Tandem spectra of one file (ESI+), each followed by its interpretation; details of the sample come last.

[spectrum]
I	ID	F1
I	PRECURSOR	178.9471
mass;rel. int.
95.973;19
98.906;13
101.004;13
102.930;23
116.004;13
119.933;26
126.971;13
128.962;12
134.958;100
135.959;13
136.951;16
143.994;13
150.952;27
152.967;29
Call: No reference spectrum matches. Formula: undetermined. Neutral losses: CO to 150.952, CO2 to 134.958. RT 1195 s.

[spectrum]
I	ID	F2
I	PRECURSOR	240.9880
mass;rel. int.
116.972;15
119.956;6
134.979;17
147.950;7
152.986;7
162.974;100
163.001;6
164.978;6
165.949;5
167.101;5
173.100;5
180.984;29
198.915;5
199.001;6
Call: Reads as inorganic or metal-containing ion. This scan alone may not settle the call. RT 959 s.

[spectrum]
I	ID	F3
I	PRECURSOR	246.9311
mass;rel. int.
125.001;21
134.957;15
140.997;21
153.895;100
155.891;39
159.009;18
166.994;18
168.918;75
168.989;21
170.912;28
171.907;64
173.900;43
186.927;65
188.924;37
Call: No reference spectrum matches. Formula: undetermined. RT 1005 s.

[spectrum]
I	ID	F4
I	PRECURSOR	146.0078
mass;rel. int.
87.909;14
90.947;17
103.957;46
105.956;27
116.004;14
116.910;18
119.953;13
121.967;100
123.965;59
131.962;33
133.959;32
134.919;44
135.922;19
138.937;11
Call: Reads as inorganic or metal-containing ion. RT 1062 s.

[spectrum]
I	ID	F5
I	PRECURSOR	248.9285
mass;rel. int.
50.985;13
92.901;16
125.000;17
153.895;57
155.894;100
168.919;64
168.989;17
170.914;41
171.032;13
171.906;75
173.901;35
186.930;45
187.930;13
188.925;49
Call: Reads as inorganic or metal-containing ion. RT 991 s.

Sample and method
Instrument: maXis
Sample: run type: blank
Dataset: Cave Bacteria Metabolic Profiling
